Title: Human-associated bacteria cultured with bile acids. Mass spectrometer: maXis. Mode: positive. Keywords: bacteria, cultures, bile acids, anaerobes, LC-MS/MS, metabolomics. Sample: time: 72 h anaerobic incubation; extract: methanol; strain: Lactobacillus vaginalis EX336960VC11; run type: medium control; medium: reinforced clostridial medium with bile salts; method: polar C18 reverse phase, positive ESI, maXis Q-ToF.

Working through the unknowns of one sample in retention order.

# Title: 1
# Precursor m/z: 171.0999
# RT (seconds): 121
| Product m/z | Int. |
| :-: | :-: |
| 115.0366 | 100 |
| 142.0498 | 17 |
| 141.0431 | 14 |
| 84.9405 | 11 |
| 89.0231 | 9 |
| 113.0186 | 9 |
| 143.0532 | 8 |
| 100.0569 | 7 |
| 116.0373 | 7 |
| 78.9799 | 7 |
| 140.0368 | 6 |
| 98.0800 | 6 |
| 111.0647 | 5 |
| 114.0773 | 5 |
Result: Tentative composition C7H16NaO3+. Estimated probability 0.75.
Candidates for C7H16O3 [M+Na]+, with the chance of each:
0.29 3-[(2-methylpropan-2-yl)oxy]propane-1,2-diol, CC(C)(C)OCC(O)CO
0.06 2-[(2-methylpropan-2-yl)oxy]propane-1,3-diol, CC(C)(C)OC(CO)CO
0.65 something else
Peak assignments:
m/z 115.0366 C3H8NaO3+

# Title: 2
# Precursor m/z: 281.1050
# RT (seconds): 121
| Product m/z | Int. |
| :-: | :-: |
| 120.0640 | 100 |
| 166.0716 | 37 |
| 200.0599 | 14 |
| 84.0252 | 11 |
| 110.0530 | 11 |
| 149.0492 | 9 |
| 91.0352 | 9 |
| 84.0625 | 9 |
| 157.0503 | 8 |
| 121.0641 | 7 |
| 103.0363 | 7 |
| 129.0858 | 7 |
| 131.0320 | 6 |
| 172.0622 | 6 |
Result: Reads as magnesium adduct ion (MgC11H19N3O2S+). Estimated probability 0.56.

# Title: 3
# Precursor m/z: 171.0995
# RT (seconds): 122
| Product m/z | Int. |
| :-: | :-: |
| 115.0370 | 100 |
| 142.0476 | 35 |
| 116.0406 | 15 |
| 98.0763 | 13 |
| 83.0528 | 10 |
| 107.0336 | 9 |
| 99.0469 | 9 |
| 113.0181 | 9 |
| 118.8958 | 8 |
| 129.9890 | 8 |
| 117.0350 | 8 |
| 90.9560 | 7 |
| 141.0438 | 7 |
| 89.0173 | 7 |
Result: Tentative composition C7H16NaO3+. Estimated probability 0.75.
Candidates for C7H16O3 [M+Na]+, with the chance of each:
0.29 3-[(2-methylpropan-2-yl)oxy]propane-1,2-diol, CC(C)(C)OCC(O)CO
0.06 2-[(2-methylpropan-2-yl)oxy]propane-1,3-diol, CC(C)(C)OC(CO)CO
0.65 something else
Peak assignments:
m/z 115.0370 C3H8NaO3+

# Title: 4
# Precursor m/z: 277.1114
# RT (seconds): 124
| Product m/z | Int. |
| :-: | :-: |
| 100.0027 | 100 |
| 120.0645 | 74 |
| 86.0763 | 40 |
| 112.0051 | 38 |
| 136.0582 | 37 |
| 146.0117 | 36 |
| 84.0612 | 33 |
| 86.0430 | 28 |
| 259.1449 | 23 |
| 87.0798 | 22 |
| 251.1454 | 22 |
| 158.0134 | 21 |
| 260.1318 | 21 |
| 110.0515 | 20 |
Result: Not annotated.

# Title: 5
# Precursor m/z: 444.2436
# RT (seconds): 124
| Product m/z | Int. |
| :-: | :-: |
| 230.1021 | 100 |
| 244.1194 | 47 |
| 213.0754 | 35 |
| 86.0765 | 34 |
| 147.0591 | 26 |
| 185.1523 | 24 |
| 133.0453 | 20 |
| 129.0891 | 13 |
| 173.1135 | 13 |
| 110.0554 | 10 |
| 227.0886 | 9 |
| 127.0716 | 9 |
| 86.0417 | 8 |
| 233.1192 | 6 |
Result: Likely formula C19H33N5O7 ([M+H]+, ion C19H34N5O7+). This scan alone may not settle the call. Estimated probability 0.75.
Peak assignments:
m/z 213.0754 C10H13O5+
m/z 227.0886 C6H15N2O7+
m/z 230.1021 C10H16NO5+
m/z 244.1194 C12H14N5O+

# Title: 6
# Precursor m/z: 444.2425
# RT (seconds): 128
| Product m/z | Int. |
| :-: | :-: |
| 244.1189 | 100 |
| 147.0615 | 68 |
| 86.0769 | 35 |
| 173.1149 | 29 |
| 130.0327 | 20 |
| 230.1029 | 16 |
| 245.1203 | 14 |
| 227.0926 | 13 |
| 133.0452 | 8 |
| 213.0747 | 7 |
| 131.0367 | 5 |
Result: Tentative composition C19H34N5O7+. This scan alone may not settle the call. Estimated probability 0.50.
Peak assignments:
m/z 213.0747 C10H13O5+

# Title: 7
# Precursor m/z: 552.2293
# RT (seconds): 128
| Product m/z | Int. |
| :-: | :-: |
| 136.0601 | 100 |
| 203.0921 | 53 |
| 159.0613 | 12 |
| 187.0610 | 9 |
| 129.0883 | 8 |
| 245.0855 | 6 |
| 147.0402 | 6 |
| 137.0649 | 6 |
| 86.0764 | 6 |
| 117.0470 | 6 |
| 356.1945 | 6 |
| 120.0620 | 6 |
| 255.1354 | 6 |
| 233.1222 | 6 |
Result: Tentative composition C23H38NO14+. This scan alone may not settle the call. Estimated probability 0.78.
Peak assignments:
m/z 136.0601 C4H10NO4+
m/z 187.0610 C8H11O5+
m/z 203.0921 C9H15O5+
m/z 245.0855 C7H17O9+

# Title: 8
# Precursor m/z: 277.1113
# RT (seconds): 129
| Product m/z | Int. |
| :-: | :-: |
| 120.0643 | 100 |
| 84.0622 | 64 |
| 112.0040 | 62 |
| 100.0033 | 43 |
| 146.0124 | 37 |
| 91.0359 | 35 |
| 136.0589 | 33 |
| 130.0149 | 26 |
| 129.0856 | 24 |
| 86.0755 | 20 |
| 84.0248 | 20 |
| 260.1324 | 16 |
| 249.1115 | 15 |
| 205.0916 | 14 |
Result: Unknown.

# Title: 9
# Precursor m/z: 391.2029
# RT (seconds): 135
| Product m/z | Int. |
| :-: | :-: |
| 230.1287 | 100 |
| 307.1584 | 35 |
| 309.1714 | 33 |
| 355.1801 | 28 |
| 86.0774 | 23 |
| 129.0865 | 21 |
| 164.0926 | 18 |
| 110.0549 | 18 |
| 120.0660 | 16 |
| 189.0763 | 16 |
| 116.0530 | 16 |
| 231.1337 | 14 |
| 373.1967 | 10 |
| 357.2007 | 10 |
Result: Mass differences fit 2 H2O to 355.1801. Small ions: 120.0660 C4H10NO3+.

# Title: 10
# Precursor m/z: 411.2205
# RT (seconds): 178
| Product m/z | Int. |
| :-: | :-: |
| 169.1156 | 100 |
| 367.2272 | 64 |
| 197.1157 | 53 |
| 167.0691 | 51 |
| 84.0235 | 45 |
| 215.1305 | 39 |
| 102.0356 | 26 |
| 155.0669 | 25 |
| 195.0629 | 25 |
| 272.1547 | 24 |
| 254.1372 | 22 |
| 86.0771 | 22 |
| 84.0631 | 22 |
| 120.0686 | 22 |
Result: Tentative composition C23H28FN4O2+. This scan alone may not settle the call.

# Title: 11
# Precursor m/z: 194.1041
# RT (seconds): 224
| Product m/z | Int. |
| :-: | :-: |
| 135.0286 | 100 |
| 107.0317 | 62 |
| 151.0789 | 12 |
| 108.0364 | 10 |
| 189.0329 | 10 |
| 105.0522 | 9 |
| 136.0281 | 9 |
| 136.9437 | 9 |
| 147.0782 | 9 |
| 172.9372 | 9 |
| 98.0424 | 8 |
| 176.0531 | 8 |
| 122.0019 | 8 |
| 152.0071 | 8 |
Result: Tentative composition C8H12N5O+. This scan alone may not settle the call. Some main peaks are unassigned, so the spectrum may be mixed.

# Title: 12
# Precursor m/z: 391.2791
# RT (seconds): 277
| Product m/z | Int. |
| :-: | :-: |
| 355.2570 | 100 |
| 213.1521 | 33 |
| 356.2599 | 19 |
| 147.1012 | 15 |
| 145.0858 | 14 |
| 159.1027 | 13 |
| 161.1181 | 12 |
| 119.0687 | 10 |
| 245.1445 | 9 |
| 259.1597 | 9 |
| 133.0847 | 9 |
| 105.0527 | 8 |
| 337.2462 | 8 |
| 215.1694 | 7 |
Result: Mass differences fit 2 H2O to 355.2570. Small ions: 161.1181 C8H17O3+.

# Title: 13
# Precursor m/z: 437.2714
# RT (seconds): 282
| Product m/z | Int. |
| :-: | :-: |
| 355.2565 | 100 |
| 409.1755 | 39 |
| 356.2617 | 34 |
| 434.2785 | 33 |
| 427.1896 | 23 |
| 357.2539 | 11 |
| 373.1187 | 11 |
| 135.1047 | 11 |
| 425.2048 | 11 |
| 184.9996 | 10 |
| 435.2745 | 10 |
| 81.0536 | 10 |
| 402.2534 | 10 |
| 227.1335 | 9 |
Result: Tentative composition C25H41O4S+. This scan alone may not settle the call. Some main peaks are unassigned, so the spectrum may be mixed.

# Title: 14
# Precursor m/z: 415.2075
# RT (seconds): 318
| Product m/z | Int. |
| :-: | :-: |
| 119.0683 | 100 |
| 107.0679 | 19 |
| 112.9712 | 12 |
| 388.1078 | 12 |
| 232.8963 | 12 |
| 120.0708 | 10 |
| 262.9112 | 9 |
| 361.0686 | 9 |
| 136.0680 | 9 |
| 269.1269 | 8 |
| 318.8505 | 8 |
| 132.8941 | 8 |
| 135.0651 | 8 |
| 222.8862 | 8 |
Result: Tentative composition C22H32NaO6+. This scan alone may not settle the call.

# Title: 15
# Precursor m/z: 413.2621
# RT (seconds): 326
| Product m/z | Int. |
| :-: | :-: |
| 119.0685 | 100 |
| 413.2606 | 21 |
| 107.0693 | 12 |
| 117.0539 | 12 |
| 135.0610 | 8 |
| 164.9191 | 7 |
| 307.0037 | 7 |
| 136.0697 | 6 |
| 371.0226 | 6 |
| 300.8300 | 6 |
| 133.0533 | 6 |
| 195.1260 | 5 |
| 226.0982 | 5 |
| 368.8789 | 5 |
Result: Small ions: 117.0539 C5H9O3+, 107.0693 C4H11O3+.

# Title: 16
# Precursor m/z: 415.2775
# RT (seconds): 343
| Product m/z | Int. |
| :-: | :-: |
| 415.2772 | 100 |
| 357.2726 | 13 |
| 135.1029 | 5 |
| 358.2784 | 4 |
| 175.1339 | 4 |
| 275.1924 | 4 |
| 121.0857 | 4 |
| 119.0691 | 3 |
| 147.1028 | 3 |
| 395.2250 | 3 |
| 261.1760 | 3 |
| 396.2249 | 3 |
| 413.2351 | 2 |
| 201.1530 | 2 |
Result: Small ions: 121.0857 C5H13O3+.

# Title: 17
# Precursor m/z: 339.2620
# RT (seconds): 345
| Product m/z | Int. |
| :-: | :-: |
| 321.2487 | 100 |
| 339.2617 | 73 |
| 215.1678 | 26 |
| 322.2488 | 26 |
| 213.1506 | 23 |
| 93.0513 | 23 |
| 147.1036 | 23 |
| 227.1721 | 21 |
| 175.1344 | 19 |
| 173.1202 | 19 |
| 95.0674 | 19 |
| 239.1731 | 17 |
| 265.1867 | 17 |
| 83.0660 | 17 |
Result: No annotation.

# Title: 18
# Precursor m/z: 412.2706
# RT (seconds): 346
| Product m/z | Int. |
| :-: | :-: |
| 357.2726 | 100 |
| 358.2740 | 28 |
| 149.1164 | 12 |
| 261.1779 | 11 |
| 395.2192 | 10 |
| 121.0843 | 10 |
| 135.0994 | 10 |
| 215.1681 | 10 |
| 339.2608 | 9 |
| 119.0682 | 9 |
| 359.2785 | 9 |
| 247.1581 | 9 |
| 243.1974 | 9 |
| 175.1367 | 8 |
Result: Small ions: 149.1164 C7H17O3+.

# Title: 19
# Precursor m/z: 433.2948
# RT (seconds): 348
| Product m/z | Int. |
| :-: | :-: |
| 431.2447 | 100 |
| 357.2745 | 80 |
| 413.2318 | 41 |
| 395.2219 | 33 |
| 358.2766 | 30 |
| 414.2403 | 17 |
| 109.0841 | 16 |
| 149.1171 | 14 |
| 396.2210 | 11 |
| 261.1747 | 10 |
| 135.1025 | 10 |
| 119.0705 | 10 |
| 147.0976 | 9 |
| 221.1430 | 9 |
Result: Small ions: 149.1171 C7H17O3+, 135.1025 C6H15O3+, 119.0705 C5H11O3+.

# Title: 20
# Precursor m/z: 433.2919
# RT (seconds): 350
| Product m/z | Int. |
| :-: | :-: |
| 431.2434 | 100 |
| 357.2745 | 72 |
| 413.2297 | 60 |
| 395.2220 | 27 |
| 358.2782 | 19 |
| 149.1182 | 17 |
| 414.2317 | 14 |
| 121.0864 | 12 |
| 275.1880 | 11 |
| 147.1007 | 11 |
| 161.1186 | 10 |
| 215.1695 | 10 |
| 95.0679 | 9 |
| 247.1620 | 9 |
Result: Tentative composition C24H42NaO5+. This ion alone may not settle the call. Some main peaks are unassigned, so the spectrum may be mixed.

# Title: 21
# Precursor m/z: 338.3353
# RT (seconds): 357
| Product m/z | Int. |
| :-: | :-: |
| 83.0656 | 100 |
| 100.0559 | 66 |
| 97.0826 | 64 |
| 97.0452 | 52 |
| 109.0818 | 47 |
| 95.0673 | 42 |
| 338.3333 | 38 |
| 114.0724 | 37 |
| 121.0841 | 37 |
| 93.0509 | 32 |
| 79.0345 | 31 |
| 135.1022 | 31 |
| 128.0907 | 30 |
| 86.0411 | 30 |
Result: Small ions: 135.1022 C6H15O3+.

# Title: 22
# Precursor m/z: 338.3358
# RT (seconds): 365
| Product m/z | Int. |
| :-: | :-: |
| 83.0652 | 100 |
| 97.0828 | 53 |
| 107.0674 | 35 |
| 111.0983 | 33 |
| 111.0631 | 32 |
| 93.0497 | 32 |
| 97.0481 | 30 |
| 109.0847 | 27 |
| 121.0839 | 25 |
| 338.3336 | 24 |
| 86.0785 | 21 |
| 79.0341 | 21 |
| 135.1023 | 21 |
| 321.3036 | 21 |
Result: Small ions: 135.1023 C6H15O3+.

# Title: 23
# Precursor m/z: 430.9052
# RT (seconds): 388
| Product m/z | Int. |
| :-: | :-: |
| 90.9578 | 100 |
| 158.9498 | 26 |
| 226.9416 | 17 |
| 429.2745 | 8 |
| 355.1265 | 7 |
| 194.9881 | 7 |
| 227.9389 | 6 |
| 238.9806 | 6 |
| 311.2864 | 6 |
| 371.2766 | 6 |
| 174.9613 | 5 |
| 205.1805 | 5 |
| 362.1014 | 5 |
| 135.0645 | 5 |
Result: Reads as inorganic or metal-containing ion. Estimated probability 0.80.

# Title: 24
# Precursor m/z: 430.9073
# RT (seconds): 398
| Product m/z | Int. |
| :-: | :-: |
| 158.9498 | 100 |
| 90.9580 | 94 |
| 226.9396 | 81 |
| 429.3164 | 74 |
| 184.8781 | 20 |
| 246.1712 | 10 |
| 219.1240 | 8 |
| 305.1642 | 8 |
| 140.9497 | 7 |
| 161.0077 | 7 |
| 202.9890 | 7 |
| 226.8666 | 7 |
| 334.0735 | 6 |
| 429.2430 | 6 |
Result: Reads as inorganic or metal-containing ion. Estimated probability 0.80.

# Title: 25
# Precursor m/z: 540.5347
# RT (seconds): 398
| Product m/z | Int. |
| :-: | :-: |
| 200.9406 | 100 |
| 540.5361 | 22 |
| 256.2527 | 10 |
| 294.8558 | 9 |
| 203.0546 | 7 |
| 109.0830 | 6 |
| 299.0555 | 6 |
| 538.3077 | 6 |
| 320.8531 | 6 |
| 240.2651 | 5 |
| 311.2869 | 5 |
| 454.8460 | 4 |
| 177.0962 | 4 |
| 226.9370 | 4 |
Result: Tentative composition C34H70NO3+. This scan alone may not settle the call. Some main peaks are unassigned, so the spectrum may be mixed.

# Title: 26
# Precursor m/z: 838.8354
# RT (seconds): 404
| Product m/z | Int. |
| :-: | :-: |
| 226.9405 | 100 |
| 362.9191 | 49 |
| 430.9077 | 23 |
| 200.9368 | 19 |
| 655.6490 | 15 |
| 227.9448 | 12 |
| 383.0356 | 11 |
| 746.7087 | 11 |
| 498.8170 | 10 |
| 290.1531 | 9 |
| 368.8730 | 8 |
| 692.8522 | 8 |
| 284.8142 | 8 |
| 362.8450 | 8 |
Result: Reads as salt cluster ion (C12H12O24Na13+). This scan alone may not settle the call. Estimated probability 0.67.

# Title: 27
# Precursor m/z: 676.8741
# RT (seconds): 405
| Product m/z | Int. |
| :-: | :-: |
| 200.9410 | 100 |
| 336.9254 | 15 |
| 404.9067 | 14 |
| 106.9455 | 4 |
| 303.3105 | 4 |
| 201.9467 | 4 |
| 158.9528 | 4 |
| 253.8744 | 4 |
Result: Reads as inorganic or metal-containing ion. This scan alone may not settle the call. Estimated probability 0.71.

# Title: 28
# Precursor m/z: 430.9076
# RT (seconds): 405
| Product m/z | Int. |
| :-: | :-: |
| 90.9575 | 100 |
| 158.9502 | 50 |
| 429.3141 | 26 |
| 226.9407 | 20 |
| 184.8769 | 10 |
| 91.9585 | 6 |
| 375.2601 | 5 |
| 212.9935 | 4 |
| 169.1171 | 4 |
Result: Reads as inorganic or metal-containing ion. Estimated probability 0.80.

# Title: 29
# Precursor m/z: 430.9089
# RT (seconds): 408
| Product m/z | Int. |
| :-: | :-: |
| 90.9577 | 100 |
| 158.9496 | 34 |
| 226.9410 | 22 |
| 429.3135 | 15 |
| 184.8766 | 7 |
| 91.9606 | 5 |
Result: Reads as inorganic or metal-containing ion. Estimated probability 0.80.
